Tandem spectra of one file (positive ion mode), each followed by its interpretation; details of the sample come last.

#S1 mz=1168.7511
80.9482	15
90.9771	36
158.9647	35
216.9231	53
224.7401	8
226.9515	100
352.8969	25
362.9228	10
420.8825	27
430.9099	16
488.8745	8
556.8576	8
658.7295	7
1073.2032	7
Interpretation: Probably not a sample metabolite as such: salt cluster ion, C16O16ClF24Na10+. (p = 0.55). tR 7.3 min.

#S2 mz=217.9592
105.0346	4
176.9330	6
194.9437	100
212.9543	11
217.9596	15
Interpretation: Reads as inorganic or metal-containing ion. (p = 0.80). tR 0.6 min.

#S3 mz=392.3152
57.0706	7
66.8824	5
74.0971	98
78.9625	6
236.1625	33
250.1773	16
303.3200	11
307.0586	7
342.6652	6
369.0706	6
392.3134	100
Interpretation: Tentative composition C22H43NNaO3+. Another ion of the same compound would help confirm this. (p = 0.84). tR 5.1 min.
Peak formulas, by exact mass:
m/z 392.3134 C22H43NNaO3+ (precursor)
m/z 250.1773 C13H25NNaO2+
m/z 236.1625 C12H23NNaO2+
m/z 74.0971 C4H12N+
m/z 57.0706 C4H9+

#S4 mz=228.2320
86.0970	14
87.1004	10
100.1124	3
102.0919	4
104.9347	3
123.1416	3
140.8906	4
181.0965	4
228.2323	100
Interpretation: The ion is C14H30NO+. This scan alone may not settle the call. tR 0.7 min.

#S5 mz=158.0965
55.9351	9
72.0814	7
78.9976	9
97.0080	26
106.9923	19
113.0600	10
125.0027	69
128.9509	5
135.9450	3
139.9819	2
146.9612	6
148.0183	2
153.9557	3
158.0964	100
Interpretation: Unassigned. tR 0.9 min.

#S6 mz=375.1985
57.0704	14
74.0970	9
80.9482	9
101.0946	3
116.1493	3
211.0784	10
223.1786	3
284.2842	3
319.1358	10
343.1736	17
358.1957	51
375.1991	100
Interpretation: Ion C22H31O3S+, likely [M+H]+ of C22H30O3S; structure open. tR 4.7 min.

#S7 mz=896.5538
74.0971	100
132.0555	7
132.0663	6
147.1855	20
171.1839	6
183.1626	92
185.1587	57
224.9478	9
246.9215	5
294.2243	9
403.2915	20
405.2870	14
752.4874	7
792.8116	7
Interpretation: Low-mass fragments fit 132.0663 C5H10NO3+, 132.0555 C7H6N3+. tR 2.3 min.

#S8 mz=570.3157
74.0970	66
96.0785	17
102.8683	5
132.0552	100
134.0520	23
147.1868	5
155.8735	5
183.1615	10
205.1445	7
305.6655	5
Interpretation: Ranked ion formulas (unconfirmed): C27H50NNaO8P+ 0.40. Low-mass fragments fit 74.0970 C4H12N+. tR 1.9 min.

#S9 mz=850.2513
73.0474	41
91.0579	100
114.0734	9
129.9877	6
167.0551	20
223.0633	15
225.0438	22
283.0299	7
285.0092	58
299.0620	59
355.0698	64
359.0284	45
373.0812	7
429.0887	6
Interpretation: Reads as siloxane background ion. (p = 0.95). tR 6.5 min.

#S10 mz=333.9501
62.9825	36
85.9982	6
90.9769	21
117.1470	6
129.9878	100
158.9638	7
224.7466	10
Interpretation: Reads as inorganic or metal-containing ion. (p = 0.80). tR 6.6 min.

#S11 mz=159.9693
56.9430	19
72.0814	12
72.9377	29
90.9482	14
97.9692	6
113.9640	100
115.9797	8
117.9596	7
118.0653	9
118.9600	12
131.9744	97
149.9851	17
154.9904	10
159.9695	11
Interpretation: Reads as inorganic or metal-containing ion. (p = 0.80). tR 7.6 min.

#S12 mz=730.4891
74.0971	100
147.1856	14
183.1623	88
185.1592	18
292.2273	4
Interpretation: Ranked ion formulas (unconfirmed): C42H68NO9+ 0.53. If right, neutral C42H67NO9, [M+H]+. Low-mass fragments fit 74.0971 C4H12N+. tR 2.1 min.

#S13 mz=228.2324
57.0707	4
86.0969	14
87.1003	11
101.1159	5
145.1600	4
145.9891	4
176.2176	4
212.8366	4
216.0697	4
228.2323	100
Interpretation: Ion C14H30NO+, likely [M+H]+ of C14H29NO; structure open. tR 2.0 min.

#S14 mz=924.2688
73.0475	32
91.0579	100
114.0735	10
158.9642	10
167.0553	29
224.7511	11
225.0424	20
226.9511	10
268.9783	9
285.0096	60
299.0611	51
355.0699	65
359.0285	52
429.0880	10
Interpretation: Reads as siloxane background ion. (p = 0.95). tR 7.1 min.

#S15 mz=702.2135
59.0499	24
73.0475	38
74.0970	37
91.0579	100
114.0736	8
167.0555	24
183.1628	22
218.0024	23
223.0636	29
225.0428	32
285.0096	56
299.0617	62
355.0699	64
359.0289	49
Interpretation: Reads as siloxane background ion. (p = 0.95). tR 5.9 min.

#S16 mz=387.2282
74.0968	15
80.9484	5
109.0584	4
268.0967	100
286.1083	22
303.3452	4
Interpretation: Tentative composition C22H31N2O4+. Much of the strong signal is not assigned to this ion. tR 4.4 min.

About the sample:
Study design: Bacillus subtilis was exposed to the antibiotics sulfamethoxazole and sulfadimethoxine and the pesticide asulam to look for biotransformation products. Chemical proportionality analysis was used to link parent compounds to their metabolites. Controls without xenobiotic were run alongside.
Sample metadata: run type: blank
Data set: ChemProp2-Xenobiotic Metabolism
